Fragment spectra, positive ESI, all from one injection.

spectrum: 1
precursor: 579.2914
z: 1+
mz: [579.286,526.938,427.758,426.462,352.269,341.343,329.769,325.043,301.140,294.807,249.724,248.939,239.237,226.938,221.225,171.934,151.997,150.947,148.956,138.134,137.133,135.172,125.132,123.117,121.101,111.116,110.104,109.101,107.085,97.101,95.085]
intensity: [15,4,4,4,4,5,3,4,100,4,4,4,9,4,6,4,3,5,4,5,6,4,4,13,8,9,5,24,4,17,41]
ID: Ion formula probably C32H44NaO8+. RT = 31.0 min.
Peak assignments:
579.286 precursor
301.140 C16H22NaO4+
239.237 C16H31O+
137.133 C10H17+
123.117 C9H15+
121.101 C9H13+
111.116 C8H15+
109.101 C8H13+
107.085 C8H11+
97.101 C7H13+
95.085 C7H11+

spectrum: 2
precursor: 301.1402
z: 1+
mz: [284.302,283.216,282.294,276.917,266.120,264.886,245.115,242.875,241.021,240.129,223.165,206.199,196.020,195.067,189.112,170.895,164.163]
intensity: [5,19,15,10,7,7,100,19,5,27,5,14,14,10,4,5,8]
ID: The ion is C16H22NaO4+. RT = 31.1 min

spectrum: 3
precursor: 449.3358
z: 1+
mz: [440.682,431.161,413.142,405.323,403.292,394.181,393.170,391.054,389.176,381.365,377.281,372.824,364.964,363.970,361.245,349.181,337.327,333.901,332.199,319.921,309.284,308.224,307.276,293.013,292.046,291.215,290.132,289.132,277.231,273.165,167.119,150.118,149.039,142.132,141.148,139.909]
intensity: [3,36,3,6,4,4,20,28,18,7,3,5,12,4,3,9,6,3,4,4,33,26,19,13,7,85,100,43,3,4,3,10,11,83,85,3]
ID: Ion formula probably C26H45N2O4+. A better scan would help confirm this. Much of the strong signal is not assigned to this ion. RT = 31.1 min

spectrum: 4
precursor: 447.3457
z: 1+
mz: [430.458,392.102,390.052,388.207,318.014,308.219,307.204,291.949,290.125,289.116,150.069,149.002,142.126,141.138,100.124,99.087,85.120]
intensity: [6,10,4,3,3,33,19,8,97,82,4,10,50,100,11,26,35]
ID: Ion formula probably C28H47O4+. A better scan would help confirm this. Much of the strong signal is not assigned to this ion. RT = 31.2 min

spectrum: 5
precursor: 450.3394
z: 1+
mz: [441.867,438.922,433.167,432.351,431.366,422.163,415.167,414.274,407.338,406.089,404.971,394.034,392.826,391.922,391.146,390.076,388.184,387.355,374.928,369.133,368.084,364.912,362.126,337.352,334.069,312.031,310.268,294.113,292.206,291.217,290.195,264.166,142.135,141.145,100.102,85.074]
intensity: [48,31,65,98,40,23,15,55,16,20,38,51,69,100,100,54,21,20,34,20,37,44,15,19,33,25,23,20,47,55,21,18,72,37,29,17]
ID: Ion formula probably C26H45N2O4+. The selected precursor is its M+1 isotope peak. RT = 31.4 min

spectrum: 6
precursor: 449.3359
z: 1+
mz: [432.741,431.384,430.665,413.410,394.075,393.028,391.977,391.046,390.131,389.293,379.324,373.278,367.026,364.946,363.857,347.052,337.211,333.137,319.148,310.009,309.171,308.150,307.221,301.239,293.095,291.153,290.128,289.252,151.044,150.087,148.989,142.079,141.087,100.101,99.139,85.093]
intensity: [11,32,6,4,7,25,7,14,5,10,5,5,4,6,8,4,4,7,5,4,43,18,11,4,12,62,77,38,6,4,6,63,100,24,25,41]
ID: Ion formula probably C26H45N2O4+. A better scan would help confirm this. Much of the strong signal is not assigned to this ion. RT = 31.5 min

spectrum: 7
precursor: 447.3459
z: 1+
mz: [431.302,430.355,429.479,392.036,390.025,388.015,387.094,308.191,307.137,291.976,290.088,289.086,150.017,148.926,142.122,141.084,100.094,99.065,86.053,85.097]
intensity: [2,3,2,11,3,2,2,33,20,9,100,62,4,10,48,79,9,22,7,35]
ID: Ion formula probably C28H47O4+. A better scan would help confirm this. Much of the strong signal is not assigned to this ion. RT = 31.6 min

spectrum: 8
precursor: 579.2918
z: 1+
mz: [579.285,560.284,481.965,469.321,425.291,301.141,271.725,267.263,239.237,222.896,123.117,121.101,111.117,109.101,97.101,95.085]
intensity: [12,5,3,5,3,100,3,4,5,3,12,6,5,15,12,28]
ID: Ion formula probably C32H44NaO8+. RT = 31.6 min.
Peak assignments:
301.141 C16H22NaO4+
239.237 C16H31O+
123.117 C9H15+
121.101 C9H13+
111.117 C8H15+
109.101 C8H13+
97.101 C7H13+
95.085 C7H11+

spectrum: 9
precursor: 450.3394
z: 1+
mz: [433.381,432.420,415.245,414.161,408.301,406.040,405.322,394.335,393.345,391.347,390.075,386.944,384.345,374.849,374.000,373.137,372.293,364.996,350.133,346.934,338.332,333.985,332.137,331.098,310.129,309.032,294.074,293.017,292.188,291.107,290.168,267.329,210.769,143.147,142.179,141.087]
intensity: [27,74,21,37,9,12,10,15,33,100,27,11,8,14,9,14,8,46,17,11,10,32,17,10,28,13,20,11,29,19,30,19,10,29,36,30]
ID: Ion formula probably C26H45N2O4+. The selected precursor is its M+1 isotope peak. RT = 31.7 min

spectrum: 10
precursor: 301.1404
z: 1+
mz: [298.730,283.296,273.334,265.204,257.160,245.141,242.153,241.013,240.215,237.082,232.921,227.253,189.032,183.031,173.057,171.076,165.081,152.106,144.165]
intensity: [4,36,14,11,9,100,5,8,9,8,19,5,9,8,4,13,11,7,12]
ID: Ion formula probably C16H22NaO4+. A better scan would help confirm this. RT = 31.8 min

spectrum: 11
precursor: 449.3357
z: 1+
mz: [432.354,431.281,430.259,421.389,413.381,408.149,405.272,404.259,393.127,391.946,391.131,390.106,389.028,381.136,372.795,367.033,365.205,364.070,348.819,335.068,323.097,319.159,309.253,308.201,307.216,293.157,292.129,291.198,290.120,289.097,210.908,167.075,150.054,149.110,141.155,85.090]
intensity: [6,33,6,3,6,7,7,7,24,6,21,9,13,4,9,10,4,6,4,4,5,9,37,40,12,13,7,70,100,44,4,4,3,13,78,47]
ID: Ion formula probably C26H45N2O4+. A better scan would help confirm this. Much of the strong signal is not assigned to this ion. RT = 31.8 min

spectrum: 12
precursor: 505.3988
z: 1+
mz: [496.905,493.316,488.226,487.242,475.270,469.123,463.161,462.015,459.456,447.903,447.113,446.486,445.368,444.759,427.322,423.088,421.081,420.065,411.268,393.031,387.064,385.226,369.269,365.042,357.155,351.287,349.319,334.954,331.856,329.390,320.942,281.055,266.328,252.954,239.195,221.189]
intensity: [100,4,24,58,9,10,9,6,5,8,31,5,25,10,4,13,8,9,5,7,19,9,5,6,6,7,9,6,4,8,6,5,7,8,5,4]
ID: Ion formula probably C30H53N2O4+. A better scan would help confirm this. Much of the strong signal is not assigned to this ion. RT = 31.9 min

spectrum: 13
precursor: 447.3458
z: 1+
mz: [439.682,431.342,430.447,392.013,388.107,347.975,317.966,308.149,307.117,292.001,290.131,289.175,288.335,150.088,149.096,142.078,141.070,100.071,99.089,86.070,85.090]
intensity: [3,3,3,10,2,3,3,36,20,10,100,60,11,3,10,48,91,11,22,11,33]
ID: Ion formula probably C28H47O4+. Much of the strong signal is not assigned to this ion. RT = 32.1 min

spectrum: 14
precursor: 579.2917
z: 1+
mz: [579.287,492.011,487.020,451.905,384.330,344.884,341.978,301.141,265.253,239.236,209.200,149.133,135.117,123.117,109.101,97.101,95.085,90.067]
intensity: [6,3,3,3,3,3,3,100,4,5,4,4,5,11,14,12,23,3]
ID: Ion formula probably C32H44NaO8+. RT = 32.1 min.
Peak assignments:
579.287 precursor
301.141 C16H22NaO4+
265.253 C18H33O+
239.236 C16H31O+
149.133 C11H17+
135.117 C10H15+
123.117 C9H15+
109.101 C8H13+
97.101 C7H13+
95.085 C7H11+

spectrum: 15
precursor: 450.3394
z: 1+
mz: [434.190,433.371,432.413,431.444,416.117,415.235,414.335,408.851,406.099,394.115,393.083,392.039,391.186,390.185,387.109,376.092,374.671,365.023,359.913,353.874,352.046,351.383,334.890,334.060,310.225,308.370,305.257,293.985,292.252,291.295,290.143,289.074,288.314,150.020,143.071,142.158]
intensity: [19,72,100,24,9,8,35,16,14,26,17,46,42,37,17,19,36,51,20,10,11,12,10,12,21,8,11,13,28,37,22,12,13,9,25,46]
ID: Ion formula probably C26H45N2O4+. The selected precursor is its M+1 isotope peak. RT = 32.3 min

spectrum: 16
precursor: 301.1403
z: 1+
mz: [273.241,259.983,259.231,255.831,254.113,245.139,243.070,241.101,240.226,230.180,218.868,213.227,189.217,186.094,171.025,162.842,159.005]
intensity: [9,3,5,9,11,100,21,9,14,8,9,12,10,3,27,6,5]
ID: Ion formula probably C16H22NaO4+. A better scan would help confirm this. RT = 32.3 min

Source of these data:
Source: Homo sapiens
Study design: Plasma lipidomics of two patient cohorts sampled before and one hour after an intervention: exercise treadmill testing or a planned myocardial infarction. Each patient serves as their own control.
Method: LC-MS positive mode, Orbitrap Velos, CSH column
Material: plasma
Extract: modified Folch chloroform/methanol
Dataset: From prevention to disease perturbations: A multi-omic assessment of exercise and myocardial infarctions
